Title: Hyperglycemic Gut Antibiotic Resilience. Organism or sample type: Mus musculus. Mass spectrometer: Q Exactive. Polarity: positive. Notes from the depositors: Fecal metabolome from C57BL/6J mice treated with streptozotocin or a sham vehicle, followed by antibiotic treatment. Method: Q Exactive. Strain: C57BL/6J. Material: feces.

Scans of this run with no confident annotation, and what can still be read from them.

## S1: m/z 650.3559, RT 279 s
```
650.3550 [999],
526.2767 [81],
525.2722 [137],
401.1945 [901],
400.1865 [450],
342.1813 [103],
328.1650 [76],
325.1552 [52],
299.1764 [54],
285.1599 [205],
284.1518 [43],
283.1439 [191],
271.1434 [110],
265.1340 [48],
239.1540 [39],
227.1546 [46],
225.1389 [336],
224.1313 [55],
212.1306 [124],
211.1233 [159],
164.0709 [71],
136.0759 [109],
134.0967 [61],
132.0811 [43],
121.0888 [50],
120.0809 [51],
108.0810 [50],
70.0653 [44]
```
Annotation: Tentative composition C35H48N5O7+.
Peak formulas, by exact mass: 70.0653 = C4H8N+ | 108.0810 = C7H10N+ | 120.0809 = C8H10N+ | 132.0811 = C9H10N+ | 134.0967 = C9H12N+ | 136.0759 = C8H10NO+ | 164.0709 = C9H10NO2+ | 211.1233 = C14H15N2+ | 212.1306 = C14H16N2+• | 225.1389 = C15H17N2+ | 227.1546 = C15H19N2+ | 239.1540 = C16H19N2+ | 265.1340 = C17H17N2O+ | 283.1439 = C17H19N2O2+ | 284.1518 = C15H18N5O+ | 285.1599 = C17H21N2O2+ | 299.1764 = C18H23N2O2+ | 325.1552 = C19H21N2O3+ | 328.1650 = C18H22N3O3+ | 342.1813 = C19H24N3O3+ | 400.1865 = C21H26N3O5+ | 525.2722 = C28H37N4O6+ loss of C7H11NO | 650.3550 = C35H48N5O7+ precursor

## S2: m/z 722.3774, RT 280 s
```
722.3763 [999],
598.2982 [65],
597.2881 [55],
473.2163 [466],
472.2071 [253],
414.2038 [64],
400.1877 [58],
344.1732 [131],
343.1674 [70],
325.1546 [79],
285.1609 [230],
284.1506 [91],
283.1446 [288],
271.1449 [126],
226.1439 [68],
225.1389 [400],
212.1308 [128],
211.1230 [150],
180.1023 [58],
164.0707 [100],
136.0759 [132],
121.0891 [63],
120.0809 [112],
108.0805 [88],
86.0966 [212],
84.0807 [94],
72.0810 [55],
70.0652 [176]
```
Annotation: Fragments with one fitting formula: 136.0759 C8H10NO+, 120.0809 C8H10N+, 108.0805 C7H10N+, 86.0966 C5H12N+, 84.0807 C5H10N+, 72.0810 C4H10N+, 70.0652 C4H8N+. No confident formula. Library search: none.

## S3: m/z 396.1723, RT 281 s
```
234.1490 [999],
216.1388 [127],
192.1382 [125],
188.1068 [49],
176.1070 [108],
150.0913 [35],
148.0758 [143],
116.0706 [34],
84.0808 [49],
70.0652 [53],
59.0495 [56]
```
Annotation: Fragments with one fitting formula: 70.0652 C4H8N+, 59.0495 C3H7O+. Formula candidates: C25H22N3O2+ (100% of fragment height); C24H27ClNO2+ (100% of fragment height). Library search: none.
